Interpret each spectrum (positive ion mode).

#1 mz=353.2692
[261.2214,100] <C18H29O+> | [81.0702,69] <C6H9+> | [95.0856,68] <C7H11+> | [93.0701,50] <C7H9+> | [243.2106,49] <C18H27+> | [121.1013,47] <C9H13+> | [107.0856,46] <C8H11+> | [135.1169,36] <C10H15+> | [149.1326,34] <C11H17+> | [109.1014,29] <C8H13+>
-> Tentatively the lipid MG 18:3 (C21H36O4, [M+H]+). Eluted at 298 s.

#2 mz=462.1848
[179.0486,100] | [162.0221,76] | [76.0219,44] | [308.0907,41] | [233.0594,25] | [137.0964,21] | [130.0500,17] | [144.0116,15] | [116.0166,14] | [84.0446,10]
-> Tentative formulas, best first: C26H28N3O3S+, score 0.56. If right, neutral C26H27N3O3S, [M+H]+. If C26H28N3O3S+: main product ions: 233.0594 C16H9O2+, 162.0221 C5H8NO3S+, 144.0116 C5H6NO2S+, 137.0964 C9H13O+, 130.0500 C5H8NO3+, 116.0166 C4H6NOS+, 84.0446 C4H6NO+, 76.0219 C2H6NS+. Eluted at 128 s.

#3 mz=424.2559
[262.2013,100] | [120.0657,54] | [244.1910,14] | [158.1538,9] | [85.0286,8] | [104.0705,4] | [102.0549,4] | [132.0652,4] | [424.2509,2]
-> Losses from the precursor: C6H12O6 to 244.1910. Tentative formulas, best first: C19H38NO9+, score 0.69. If C19H38NO9+: main product ions: 262.2013 C13H28NO4+, 244.1910 C13H26NO3+, 158.1538 C9H20NO+, 120.0657 C4H10NO3+, 104.0705 C4H10NO2+, 102.0549 C4H8NO2+, 85.0286 C4H5O2+. Eluted at 194 s.

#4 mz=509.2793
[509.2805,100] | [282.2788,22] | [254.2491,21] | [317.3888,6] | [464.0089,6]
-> Best ion formula, uncertain: C29H43NaO4P+. Another ion of the same compound would help confirm this. Eluted at 339 s.

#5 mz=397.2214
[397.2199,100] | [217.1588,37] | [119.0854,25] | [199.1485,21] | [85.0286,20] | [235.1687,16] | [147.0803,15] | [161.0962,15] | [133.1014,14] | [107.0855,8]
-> Losses from the precursor: C6H10O5 to 235.1687, C6H12O6 to 217.1588. Small ions: 133.1014 C10H13+, 119.0854 C9H11+, 107.0855 C8H11+, 85.0286 C4H5O2+. Tentative formulas, best first: C21H33O7+, score 0.22. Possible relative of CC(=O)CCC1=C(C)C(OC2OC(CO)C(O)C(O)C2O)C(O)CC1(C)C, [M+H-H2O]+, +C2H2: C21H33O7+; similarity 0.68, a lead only. Eluted at 187 s.

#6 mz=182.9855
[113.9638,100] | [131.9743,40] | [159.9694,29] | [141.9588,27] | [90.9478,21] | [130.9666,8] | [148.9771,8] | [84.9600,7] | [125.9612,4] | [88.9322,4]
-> Reads as inorganic or metal-containing ion. Eluted at 86 s.

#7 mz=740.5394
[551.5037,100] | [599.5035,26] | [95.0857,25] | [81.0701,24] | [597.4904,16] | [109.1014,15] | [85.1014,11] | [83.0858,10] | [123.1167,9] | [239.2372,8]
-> Small ions: 123.1167 C9H15+, 109.1014 C8H13+, 95.0857 C7H11+, 85.1014 C6H13+, 83.0858 C6H11+, 81.0701 C6H9+. Tentative formulas, best first: C45H75NO5P+, score 0.09. Eluted at 324 s.

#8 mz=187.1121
[187.1120,100] <precursor> | [88.0217,41] | [159.0806,33] <C11H11O+> | [159.1170,21] <C12H15+> | [169.1016,18] <C13H13+> | [131.0856,17] <C10H11+> | [145.1015,16] <C11H13+> | [107.0490,10] <C7H7O+> | [84.9600,10] | [158.0726,8] <C11H10O+•>
-> The ion is C13H15O+. Eluted at 202 s.

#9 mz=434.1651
[272.1131,100] <C12H18NO6+> | [434.1652,11] <precursor> | [254.1023,11] <C12H16NO5+> | [236.0914,7] <C12H14NO4+> | [85.0285,5] <C4H5O2+> | [194.0810,2]
-> Best ion formula, uncertain: C18H28NO11+. Eluted at 34 s.

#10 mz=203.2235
[112.1122,100] | [129.1387,95] <C7H17N2+ from *CCCCNCCCN> | [86.0966,28] <C5H12N+> | [203.2233,14] <precursor> | [84.0809,10] <C5H10N+> | [84.9599,3] | [162.0076,2]
-> [M+H]+ of C10H26N4: Spermine, NCCCNCCCCNCCCN. Likely class: Organonitrogen compounds. Eluted at 51 s.
Ranked candidates for C10H26N4 [M+H]+: Spermine, NCCCNCCCCNCCCN: 0.92; none of these: 0.08

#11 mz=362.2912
[173.1174,100] <C9H17O3+> | [109.1013,46] <C8H13+> | [155.1069,41] <C9H15O2+> | [187.1331,35] <C10H19O3+> | [155.1432,30] <C10H19O+> | [81.0702,27] <C6H9+> | [277.2162,26] <C18H29O2+> | [125.0962,22] <C8H13O+> | [203.1277,13] <C10H19O4+> | [97.1012,13] <C7H13+>
-> Likely formula C19H36O5 ([M+NH4]+, ion C19H40NO5+). Likely class: Fatty Acyls. Eluted at 263 s.

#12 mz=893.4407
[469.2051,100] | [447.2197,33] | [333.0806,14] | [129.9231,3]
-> Best ion formula, uncertain: C42H69O20+. Another ion of the same compound would help confirm this. Eluted at 185 s.

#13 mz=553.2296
[151.0391,100] <C8H7O3+> | [169.0494,14] <C8H9O4+> | [295.0811,12] <C14H15O7+> | [193.1223,6] <C12H17O2+> | [205.1226,5] <C13H17O2+> | [313.0908,4] | [121.0647,4] | [81.0340,3] | [398.1239,3] | [125.0596,3]
-> Likely formula C27H36O12 ([M+H]+, ion C27H37O12+). Likely class: Tannins. Eluted at 155 s.

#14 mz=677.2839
[520.2079,100] <C28H30N3O7+> | [522.2216,33] <C25H34N2O10+•> | [337.1176,17] <C19H17N2O4+> | [367.1295,16] <C20H19N2O5+> | [166.0869,7] <C9H12NO2+> | [355.1277,7] | [335.1021,6] <C19H15N2O4+> | [488.1838,6] | [138.0912,6] <C8H12NO+> | [357.1463,5]
-> Likely formula C35H40N4O10 ([M+H]+, ion C35H41N4O10+). Likely class: Tetrapyrroles and derivatives. Eluted at 172 s.

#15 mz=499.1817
[173.0964,100] <C12H13O+> | [215.1071,81] <C14H15O2+> | [145.1014,63] <C11H13+> | [187.1120,49] <C13H15O+> | [233.1177,36] <C14H17O3+> | [105.0700,29] <C8H9+> | [121.0649,27] <C8H9O+> | [216.1235,15] | [133.0650,15] <C9H9O+> | [271.0955,14]
-> Best ion formula, uncertain: C23H31O12+. Eluted at 168 s.

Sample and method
Organism: Cucumis melo
Mass spectrometer: Q Exactive
Study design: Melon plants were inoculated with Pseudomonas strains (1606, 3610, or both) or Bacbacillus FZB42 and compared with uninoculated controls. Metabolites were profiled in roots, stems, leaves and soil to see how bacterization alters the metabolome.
Material: stem 2
Treatment: Bacillus FZB42
Study: bacterized plants
Tags: Bacterized plants
